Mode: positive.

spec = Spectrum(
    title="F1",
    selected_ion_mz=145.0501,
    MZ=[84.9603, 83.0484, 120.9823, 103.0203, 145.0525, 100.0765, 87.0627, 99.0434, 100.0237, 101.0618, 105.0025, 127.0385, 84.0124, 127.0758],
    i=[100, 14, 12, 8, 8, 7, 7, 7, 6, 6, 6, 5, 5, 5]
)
The ion is C6H9O4+. Much of the strong signal is not assigned to this ion. RT 39 s.

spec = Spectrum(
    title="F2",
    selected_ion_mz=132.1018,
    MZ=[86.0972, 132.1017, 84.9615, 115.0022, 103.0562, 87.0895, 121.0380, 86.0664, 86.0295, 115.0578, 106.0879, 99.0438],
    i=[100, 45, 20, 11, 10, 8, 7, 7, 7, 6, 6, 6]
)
Tentatively Leucine, CC(C)CC(N)C(=O)O or a related isomer (C6H13NO2, [M+H]+). Likely class: Carboxylic acids and derivatives. This scan alone may not settle the call. RT 67 s.
Annotated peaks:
86.0972: C5H12N+ (CH2O2 lost)
132.1017: C6H14NO2+ precursor
Candidates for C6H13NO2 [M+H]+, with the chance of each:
Leucine, CC(C)CC(N)C(=O)O 0.57
Isoleucine, CCC(C)C(N)C(=O)O 0.05
other 0.38

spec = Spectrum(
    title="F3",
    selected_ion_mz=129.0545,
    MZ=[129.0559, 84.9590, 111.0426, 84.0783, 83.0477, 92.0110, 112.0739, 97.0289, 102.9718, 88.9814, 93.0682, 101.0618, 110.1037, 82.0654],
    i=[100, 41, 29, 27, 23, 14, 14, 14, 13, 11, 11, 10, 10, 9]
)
Losses from the precursor: CH4O to 97.0289, CH2O2 to 83.0477. RT 78 s.

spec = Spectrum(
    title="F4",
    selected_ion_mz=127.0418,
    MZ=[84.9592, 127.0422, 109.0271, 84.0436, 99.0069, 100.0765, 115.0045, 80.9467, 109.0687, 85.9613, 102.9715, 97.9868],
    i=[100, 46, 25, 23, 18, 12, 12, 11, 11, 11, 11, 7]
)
Reads as inorganic or metal-containing ion. This scan alone may not settle the call. RT 86 s.

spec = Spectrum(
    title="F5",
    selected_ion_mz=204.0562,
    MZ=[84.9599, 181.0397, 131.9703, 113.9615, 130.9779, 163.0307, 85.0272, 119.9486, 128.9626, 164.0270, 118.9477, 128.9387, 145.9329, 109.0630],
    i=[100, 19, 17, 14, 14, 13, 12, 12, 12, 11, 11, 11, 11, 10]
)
No annotation. RT 100 s.

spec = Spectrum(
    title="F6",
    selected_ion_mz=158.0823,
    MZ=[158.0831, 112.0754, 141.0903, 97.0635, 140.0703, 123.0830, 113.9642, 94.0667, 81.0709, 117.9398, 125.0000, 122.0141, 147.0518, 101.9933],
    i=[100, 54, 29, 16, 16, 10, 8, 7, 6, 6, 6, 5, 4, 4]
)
The ion is C7H12NO3+. RT 151 s.

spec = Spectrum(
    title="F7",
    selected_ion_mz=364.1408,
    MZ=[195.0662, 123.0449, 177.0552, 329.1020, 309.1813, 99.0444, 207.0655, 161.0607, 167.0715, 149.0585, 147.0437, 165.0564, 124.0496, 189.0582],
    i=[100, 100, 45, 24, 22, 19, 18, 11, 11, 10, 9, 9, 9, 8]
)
Losses from the precursor: H2O + NH3 to 329.1020, C8H13NO5 to 161.0607. RT 153 s.

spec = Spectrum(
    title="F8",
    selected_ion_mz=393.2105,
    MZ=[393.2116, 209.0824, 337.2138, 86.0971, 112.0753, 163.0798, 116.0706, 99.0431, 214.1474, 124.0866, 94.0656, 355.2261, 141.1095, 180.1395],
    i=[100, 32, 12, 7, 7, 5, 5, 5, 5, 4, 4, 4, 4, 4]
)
Fragments with one fitting formula: 116.0706 C5H10NO2+, 94.0656 C6H8N+, 86.0971 C5H12N+. Often a marker: 86.0971 (leucine or isoleucine immonium); isomers are possible. RT 165 s.

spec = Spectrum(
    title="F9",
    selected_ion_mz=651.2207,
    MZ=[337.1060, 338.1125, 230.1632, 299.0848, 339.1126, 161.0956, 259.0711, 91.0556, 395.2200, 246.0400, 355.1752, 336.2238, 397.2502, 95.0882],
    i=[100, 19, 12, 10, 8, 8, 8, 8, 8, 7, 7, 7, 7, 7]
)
Tentative composition C36H36NaO10+. This scan alone may not settle the call. RT 273 s.
Annotated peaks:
91.0556: C7H7+
161.0956: C11H13O+

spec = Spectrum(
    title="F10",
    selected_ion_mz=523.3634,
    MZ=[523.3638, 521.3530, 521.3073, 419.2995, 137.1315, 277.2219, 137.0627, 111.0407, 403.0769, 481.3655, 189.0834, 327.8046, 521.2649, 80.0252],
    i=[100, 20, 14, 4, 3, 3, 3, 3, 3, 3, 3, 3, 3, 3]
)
Tentative composition C28H52NaO7+. This ion alone may not settle the call. RT 446 s.

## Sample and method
Species: Homo sapiens
Instrument: maXis
Preparation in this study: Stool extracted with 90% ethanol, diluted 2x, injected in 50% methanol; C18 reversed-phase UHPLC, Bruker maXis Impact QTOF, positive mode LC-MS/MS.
Extract: 90% ethanol
Treatment: antibiotic use: <1 week
Clinical group: rotavirus vaccine non-responder
Cesarean delivery: No
Material: stool
Project: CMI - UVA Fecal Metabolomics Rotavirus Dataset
